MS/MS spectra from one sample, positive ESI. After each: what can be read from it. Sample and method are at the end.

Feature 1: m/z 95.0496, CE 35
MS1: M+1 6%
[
	53.0395: 22 C4H5+
	55.0187: 5 C3H3O+
	67.0550: 31 C5H7+
	72.0286: 37
	77.0393: 18 C6H5+
	81.0339: 14 C5H5O+
	95.0498: 1000 precursor
]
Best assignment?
Ion formula C6H7O+; adduct and structure open. (p = 1.00). Retention time: 24.3 min.

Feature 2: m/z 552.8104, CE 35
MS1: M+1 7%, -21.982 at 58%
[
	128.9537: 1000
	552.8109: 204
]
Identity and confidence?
Reads as inorganic or metal-containing ion. (p = 0.80). Retention time: 24.3 min.

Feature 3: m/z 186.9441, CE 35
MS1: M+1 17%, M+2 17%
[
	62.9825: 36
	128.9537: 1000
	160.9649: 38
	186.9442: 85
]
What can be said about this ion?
Reads as inorganic or metal-containing ion. (p = 0.80). Retention time: 24.3 min.

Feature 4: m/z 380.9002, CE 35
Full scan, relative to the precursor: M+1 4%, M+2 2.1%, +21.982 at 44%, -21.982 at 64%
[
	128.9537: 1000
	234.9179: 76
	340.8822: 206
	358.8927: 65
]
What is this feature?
Reads as inorganic or metal-containing ion. (p = 0.80). Retention time: 24.4 min.

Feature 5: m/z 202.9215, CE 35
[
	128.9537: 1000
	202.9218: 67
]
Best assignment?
Reads as inorganic or metal-containing ion. A better scan would help confirm this. (p = 0.78). Retention time: 24.4 min.

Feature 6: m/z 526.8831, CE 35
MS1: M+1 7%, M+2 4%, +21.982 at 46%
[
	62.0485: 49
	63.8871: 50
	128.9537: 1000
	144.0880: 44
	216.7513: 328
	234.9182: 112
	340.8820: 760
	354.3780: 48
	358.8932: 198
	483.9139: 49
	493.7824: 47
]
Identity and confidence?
Reads as inorganic or metal-containing ion. (p = 0.80). Retention time: 24.4 min.

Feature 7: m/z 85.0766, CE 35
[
	58.0659: 184 C3H8N+
	68.0502: 100 C4H6N+
	68.9684: 15
	69.0035: 14
	71.9208: 14
	75.0544: 15
	85.0767: 1000 precursor
]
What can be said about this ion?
C4H9N2+; most likely C4H8N2 as [M+H]+. No structure assigned. (p = 0.80). Retention time: 24.4 min.

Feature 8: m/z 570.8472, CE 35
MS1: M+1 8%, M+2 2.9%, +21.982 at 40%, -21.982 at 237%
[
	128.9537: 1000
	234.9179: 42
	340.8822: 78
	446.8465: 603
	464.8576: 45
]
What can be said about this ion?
Reads as inorganic or metal-containing ion. (p = 0.80). Retention time: 24.4 min.

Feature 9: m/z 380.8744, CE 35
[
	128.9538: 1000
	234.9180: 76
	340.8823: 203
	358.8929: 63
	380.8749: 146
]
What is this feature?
Reads as inorganic or metal-containing ion. (p = 0.80) The spectrum may be mixed. Retention time: 24.4 min.

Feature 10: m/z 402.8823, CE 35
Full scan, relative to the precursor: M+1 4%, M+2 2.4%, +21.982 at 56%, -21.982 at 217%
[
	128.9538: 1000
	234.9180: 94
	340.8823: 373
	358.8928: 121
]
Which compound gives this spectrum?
Reads as inorganic or metal-containing ion. (p = 0.80). Retention time: 24.4 min.

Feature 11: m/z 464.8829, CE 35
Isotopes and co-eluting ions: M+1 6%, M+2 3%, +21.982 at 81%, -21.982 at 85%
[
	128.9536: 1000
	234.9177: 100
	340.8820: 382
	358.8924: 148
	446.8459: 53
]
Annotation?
Reads as inorganic or metal-containing ion. (p = 0.80). Retention time: 24.4 min.

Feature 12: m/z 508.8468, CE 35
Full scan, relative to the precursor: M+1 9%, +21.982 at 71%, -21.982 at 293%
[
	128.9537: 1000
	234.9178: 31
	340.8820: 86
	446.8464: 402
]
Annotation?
Reads as inorganic or metal-containing ion. (p = 0.80). Retention time: 24.4 min.

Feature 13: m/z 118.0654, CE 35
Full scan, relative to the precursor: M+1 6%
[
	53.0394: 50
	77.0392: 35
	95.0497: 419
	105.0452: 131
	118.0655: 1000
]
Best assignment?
Tentative composition C8H8N+. Retention time: 24.4 min.

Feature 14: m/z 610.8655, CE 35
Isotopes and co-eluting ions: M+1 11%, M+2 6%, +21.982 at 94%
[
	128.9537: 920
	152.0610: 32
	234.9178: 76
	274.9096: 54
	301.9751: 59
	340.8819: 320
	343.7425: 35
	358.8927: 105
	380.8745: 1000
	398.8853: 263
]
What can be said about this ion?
Reads as inorganic or metal-containing ion. (p = 0.80). Retention time: 24.4 min.

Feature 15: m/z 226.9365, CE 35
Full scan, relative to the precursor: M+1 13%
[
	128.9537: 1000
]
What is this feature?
Reads as inorganic or metal-containing ion. A better scan would help confirm this. (p = 0.78). Retention time: 24.4 min.

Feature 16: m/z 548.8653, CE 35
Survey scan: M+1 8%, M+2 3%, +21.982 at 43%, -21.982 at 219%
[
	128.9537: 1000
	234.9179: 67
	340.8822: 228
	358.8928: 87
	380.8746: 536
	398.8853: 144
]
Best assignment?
Reads as inorganic or metal-containing ion. (p = 0.80). Retention time: 24.4 min.

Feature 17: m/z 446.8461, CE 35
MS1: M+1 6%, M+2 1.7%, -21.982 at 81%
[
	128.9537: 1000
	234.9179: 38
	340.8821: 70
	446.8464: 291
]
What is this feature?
Reads as inorganic or metal-containing ion. (p = 0.80). Retention time: 24.5 min.

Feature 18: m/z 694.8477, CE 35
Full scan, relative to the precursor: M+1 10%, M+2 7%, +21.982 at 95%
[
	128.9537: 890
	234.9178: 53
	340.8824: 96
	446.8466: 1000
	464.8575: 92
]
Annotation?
Reads as inorganic or metal-containing ion. (p = 0.80). Retention time: 24.5 min.

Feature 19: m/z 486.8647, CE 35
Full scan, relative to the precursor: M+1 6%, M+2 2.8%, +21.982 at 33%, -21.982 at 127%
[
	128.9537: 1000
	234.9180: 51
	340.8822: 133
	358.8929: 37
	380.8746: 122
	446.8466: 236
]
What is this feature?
Reads as inorganic or metal-containing ion. (p = 0.80). Retention time: 24.5 min.

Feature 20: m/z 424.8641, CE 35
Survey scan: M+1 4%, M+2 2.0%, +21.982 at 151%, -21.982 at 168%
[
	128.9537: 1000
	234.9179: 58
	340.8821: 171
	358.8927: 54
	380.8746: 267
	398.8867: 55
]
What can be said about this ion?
Reads as inorganic or metal-containing ion. (p = 0.80). Retention time: 24.5 min.

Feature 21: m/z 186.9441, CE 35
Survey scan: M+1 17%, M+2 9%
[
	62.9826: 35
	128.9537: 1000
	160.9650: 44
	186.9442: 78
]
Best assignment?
Reads as inorganic or metal-containing ion. (p = 0.80). Retention time: 24.5 min.

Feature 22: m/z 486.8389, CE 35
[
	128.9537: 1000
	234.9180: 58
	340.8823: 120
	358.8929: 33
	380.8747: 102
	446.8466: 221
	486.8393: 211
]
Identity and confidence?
Reads as inorganic or metal-containing ion. (p = 0.80) The spectrum may be mixed. Retention time: 24.5 min.

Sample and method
MS platform: Q Exactive
Study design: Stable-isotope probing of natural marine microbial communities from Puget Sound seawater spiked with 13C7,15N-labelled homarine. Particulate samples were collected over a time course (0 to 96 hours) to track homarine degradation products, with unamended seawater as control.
Run details: run type: pooled QC; method: HILIC positive mode DDA; material: Marine particulate matter; chromatography: HILIC; SeQuant ZIC- pHILIC (150 x 2.1mm,5um)
Title: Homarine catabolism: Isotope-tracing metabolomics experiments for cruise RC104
